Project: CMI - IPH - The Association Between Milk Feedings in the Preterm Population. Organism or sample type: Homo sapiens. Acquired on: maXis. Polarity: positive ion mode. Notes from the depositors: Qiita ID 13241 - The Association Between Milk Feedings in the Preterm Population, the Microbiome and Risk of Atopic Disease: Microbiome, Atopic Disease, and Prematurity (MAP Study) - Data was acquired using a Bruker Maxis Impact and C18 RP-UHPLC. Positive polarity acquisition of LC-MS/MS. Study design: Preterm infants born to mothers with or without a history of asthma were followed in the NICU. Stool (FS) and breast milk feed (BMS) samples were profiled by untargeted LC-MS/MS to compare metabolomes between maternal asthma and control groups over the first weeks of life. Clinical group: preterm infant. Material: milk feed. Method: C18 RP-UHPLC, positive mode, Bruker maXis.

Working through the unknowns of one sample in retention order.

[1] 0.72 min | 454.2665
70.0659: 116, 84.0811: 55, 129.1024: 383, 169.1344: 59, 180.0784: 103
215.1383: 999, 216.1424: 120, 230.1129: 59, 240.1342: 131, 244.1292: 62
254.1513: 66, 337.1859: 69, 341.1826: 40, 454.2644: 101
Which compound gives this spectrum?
C21H36N5O6+; most likely C21H35N5O6 as [M+H]+. No structure assigned. Likely class: Polypeptides. A better scan would help confirm this. Estimated probability 0.91.
Peak formulas, by exact mass: 454.2644 C21H36N5O6+ (precursor); 341.1826 C15H25N4O5+; 244.1292 C10H18N3O4+; 240.1342 C11H18N3O3+; 230.1129 C9H16N3O4+; 215.1383 C10H19N2O3+; 180.0784 C10H12O3+•; 169.1344 C9H17N2O+; 129.1024 C6H13N2O+; 84.0811 C5H10N+; 70.0659 C4H8N+
Ranked candidates for C21H35N5O6 [M+H]+: CC(C)C(NC(=O)C1CCCN1C(=O)C(CCCCN)NC(=O)C1CCC(=O)N1)C(=O)O (in silico) (0.20); not listed (0.80)

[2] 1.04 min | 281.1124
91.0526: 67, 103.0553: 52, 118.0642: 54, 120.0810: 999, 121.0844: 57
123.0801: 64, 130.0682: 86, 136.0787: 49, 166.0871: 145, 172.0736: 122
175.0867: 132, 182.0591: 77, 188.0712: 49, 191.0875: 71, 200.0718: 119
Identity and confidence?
C13H17N2O5+; most likely C13H16N2O5 as [M+H]+. No structure assigned. A better scan would help confirm this. Estimated probability 0.80.
Peak formulas, by exact mass: 188.0712 C11H10NO2+ loss of C2H7NO3; 182.0591 C12H8NO+ loss of CH9NO4; 175.0867 C10H11N2O+; 166.0871 C9H12NO2+; 123.0801 C8H11O+; 120.0810 C8H10N+; 118.0642 C8H8N+
Ranked candidates for C13H16N2O5 [M+H]+: beta-aspartyl-phenylalanine, NC(CC(=O)NC(Cc1ccccc1)C(=O)O)C(=O)O (0.39); Asp-Phe, NC(CC(=O)O)C(=O)NC(Cc1ccccc1)C(=O)O (0.04); not listed (0.57)

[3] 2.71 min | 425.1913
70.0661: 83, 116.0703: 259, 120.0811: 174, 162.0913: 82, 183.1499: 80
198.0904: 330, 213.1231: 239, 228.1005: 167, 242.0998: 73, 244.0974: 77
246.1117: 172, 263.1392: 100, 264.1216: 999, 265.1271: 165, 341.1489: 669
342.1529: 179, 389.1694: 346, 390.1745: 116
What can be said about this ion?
C20H29N2O8+; most likely C20H28N2O8 as [M+H]+. No structure assigned.

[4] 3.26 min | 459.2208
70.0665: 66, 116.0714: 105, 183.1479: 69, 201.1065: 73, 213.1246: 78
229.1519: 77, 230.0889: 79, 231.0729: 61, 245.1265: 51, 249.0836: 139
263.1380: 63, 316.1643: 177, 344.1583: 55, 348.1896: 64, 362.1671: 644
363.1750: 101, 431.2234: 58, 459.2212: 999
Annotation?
C21H32N4NaO6+; most likely C21H32N4O6 as [M+Na]+. No structure assigned.

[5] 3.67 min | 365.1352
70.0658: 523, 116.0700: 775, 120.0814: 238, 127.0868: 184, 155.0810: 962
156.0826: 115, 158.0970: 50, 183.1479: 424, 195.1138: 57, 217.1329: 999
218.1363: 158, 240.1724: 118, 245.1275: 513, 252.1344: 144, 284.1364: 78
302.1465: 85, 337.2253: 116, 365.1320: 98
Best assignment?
Fragments with one fitting formula: 155.0810 C7H11N2O2+, 127.0868 C6H11N2O+. Formula: undetermined. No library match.

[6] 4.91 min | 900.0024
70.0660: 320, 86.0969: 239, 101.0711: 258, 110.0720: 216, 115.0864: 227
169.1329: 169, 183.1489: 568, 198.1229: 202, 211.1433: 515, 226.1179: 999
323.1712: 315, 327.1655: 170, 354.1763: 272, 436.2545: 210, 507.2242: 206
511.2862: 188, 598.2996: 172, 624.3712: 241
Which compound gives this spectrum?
Fragments with one fitting formula: 115.0864 C5H11N2O+, 101.0711 C4H9N2O+. Formula: undetermined. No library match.

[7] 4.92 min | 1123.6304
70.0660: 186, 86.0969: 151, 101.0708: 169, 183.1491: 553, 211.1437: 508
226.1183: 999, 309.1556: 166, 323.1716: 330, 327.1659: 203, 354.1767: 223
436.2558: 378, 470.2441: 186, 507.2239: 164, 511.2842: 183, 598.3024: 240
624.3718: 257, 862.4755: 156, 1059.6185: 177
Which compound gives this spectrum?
Fragments with one fitting formula: 101.0708 C4H9N2O+. Formula: undetermined. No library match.

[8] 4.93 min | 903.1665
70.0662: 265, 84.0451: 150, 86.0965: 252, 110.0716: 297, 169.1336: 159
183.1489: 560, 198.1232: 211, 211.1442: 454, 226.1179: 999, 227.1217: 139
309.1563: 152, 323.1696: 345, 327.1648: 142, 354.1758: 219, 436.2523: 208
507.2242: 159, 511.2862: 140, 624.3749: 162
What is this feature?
Fragments with one fitting formula: 169.1336 C9H17N2O+, 110.0716 C5H8N3+, 86.0965 C5H12N+. Often a marker: 110.0716 (histidine immonium), 86.0965 (leucine or isoleucine immonium); isomers are possible. Formula: undetermined. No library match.

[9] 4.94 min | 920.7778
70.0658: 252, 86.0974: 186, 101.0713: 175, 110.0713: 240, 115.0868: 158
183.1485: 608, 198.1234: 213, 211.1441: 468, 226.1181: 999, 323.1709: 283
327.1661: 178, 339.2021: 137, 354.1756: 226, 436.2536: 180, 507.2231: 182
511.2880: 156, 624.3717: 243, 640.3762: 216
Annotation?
Fragments with one fitting formula: 115.0868 C5H11N2O+, 110.0713 C5H8N3+, 101.0713 C4H9N2O+. Often a marker: 110.0713 (histidine immonium); isomers are possible. Formula: undetermined. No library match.

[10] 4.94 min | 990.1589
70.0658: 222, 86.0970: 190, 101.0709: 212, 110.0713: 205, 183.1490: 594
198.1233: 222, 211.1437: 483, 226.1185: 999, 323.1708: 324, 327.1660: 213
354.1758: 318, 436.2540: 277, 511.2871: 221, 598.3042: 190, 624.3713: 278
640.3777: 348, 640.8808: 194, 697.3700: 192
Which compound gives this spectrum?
Fragments with one fitting formula: 110.0713 C5H8N3+, 101.0709 C4H9N2O+. Often a marker: 110.0713 (histidine immonium); isomers are possible. Formula: undetermined. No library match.

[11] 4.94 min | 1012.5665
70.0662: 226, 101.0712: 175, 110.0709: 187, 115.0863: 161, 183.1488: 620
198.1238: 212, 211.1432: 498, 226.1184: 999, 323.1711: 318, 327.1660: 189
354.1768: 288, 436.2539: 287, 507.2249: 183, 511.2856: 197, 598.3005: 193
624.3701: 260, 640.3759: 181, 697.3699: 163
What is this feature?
Fragments with one fitting formula: 115.0863 C5H11N2O+, 110.0709 C5H8N3+, 101.0712 C4H9N2O+. Often a marker: 110.0709 (histidine immonium); isomers are possible. Formula: undetermined. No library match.

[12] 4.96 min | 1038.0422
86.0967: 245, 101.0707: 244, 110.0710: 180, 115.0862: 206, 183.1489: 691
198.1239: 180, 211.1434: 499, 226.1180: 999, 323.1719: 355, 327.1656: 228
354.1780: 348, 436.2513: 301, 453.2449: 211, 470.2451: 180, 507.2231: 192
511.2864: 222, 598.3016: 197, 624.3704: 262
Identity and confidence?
Fragments with one fitting formula: 115.0862 C5H11N2O+, 110.0710 C5H8N3+, 101.0707 C4H9N2O+, 86.0967 C5H12N+. Often a marker: 110.0710 (histidine immonium), 86.0967 (leucine or isoleucine immonium); isomers are possible. Formula: undetermined. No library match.

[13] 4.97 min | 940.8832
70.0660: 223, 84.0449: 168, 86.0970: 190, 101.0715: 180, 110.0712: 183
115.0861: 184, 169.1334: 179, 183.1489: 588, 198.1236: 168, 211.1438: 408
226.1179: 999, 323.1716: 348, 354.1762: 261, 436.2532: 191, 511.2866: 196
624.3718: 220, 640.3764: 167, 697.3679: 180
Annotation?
Fragments with one fitting formula: 169.1334 C9H17N2O+, 115.0861 C5H11N2O+, 110.0712 C5H8N3+. Often a marker: 110.0712 (histidine immonium); isomers are possible. Formula: undetermined. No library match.

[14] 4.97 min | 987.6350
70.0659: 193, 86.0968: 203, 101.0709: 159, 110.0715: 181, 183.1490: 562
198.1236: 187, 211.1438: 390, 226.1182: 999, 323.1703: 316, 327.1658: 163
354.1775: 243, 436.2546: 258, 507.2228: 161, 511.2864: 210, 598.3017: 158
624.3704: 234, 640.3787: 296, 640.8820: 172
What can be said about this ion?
Fragments with one fitting formula: 110.0715 C5H8N3+, 101.0709 C4H9N2O+, 86.0968 C5H12N+. Often a marker: 110.0715 (histidine immonium), 86.0968 (leucine or isoleucine immonium); isomers are possible. Formula: undetermined. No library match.

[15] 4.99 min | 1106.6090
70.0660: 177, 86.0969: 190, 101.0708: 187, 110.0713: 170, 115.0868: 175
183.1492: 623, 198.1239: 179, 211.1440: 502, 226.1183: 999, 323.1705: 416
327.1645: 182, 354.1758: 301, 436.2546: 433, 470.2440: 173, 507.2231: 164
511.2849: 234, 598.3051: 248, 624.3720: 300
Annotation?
Fragments with one fitting formula: 115.0868 C5H11N2O+, 110.0713 C5H8N3+, 101.0708 C4H9N2O+, 86.0969 C5H12N+. Often a marker: 110.0713 (histidine immonium), 86.0969 (leucine or isoleucine immonium); isomers are possible. Formula: undetermined. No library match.

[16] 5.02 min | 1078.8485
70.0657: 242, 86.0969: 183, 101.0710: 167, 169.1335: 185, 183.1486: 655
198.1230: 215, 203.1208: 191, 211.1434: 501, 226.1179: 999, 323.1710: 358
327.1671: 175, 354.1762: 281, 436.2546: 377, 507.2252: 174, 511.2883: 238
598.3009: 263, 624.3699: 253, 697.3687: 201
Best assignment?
Fragments with one fitting formula: 169.1335 C9H17N2O+, 101.0710 C4H9N2O+, 86.0969 C5H12N+. Often a marker: 86.0969 (leucine or isoleucine immonium); isomers are possible. Formula: undetermined. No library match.

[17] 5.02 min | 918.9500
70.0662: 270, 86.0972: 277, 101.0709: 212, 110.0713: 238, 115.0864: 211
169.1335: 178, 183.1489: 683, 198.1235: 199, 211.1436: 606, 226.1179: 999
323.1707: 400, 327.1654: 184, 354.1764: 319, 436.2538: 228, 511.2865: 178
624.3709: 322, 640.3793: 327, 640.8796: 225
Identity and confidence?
Fragments with one fitting formula: 169.1335 C9H17N2O+, 115.0864 C5H11N2O+, 110.0713 C5H8N3+, 101.0709 C4H9N2O+. Often a marker: 110.0713 (histidine immonium); isomers are possible. Formula: undetermined. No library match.

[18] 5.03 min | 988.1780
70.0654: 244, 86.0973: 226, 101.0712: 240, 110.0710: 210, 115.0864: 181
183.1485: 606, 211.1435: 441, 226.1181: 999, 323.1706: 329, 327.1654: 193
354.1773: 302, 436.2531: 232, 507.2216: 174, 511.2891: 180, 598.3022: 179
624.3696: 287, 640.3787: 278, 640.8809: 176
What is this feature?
Fragments with one fitting formula: 115.0864 C5H11N2O+, 110.0710 C5H8N3+, 101.0712 C4H9N2O+, 70.0654 C4H8N+. Often a marker: 110.0710 (histidine immonium), 70.0654 (proline immonium); isomers are possible. Formula: undetermined. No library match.

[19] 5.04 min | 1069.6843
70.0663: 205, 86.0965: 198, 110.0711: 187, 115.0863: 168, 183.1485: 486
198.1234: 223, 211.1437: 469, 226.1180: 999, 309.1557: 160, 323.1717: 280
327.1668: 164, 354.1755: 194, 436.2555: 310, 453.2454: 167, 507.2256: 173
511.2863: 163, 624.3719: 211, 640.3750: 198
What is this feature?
Fragments with one fitting formula: 115.0863 C5H11N2O+, 110.0711 C5H8N3+, 86.0965 C5H12N+. Often a marker: 110.0711 (histidine immonium), 86.0965 (leucine or isoleucine immonium); isomers are possible. Formula: undetermined. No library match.
